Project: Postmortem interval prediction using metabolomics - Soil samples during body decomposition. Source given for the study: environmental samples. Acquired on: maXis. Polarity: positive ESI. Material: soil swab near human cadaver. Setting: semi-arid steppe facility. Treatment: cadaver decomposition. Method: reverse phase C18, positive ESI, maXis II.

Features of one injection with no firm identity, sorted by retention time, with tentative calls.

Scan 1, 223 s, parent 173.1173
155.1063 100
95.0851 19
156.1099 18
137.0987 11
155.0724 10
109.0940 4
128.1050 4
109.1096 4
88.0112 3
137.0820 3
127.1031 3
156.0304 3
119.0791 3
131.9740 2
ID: Ion C9H17O3+, likely [M+H]+ of C9H16O3; structure open. A better scan would help confirm this.
Peak formulas, by exact mass: 155.1063: C9H15O2+ loss of H2O; 95.0851: C7H11+ loss of C2H6O3
Candidates for C9H16O3 [M+H]+, with the chance of each: Hexacyclonate, O=C(O)CC1(CO)CCCCC1: 0.22; 6-(2-hydroxybutyl)oxan-2-one, CCC(O)CC1CCCC(=O)O1: 0.08; FA 9:1+1O, O=CCCCCCCCC(=O)O: 0.07; 8-oxo-nonanoic acid, CC(=O)CCCCCCC(=O)O: 0.06; none of these: 0.57

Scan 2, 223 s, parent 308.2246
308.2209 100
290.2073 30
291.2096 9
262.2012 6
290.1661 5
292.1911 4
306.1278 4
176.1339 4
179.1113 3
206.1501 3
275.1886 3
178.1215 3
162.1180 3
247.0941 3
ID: Ion formula probably C18H30NO3+. A better scan would help confirm this.

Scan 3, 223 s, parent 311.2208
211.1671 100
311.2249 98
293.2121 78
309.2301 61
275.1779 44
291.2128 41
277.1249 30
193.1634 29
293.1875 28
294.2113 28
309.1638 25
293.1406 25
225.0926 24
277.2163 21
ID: Ion formula probably C18H31O4+. Some main peaks are unassigned, so the spectrum may be mixed.

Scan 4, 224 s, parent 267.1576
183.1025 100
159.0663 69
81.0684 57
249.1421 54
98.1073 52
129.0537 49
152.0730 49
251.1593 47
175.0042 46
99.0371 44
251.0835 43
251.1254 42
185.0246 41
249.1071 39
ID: Ranked ion formulas (unconfirmed): C15H23O4+, score 0.13. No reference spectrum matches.

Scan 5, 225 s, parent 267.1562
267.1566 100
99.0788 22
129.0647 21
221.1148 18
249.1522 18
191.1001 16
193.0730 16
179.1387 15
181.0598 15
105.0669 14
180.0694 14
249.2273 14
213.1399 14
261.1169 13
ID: Ion formula probably C15H23O4+. A better scan would help confirm this.

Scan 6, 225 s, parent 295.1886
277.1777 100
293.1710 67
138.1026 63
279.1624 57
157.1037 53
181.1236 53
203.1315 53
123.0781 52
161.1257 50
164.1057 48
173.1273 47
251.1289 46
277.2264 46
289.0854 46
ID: Ion formula probably C17H27O4+. A better scan would help confirm this. Some main peaks are unassigned, so the spectrum may be mixed.

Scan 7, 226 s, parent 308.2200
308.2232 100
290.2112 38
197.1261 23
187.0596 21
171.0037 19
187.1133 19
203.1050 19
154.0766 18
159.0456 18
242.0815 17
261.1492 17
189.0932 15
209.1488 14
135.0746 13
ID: Ion formula probably C18H30NO3+. A better scan would help confirm this.

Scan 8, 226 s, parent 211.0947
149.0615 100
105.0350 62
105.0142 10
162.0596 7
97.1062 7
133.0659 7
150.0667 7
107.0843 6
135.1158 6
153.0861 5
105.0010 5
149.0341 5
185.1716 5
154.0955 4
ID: [M+H]+ of C11H14O4, probably 2-(2-Hydroxyethoxy)ethyl benzoate, O=C(OCCOCCO)c1ccccc1. Likely class: Benzene and substituted derivatives.
Peak formulas, by exact mass: 149.0615: C9H9O2+ (piece *CCOC(=O)c1ccccc1); 133.0659: C9H9O+ loss of C2H6O3; 107.0843: C8H11+; 105.0350: C7H5O+ benzoyl
Candidates for C11H14O4 [M+H]+, with the chance of each: 2-(2-Hydroxyethoxy)ethyl benzoate, O=C(OCCOCCO)c1ccccc1: 0.73; none of these: 0.27
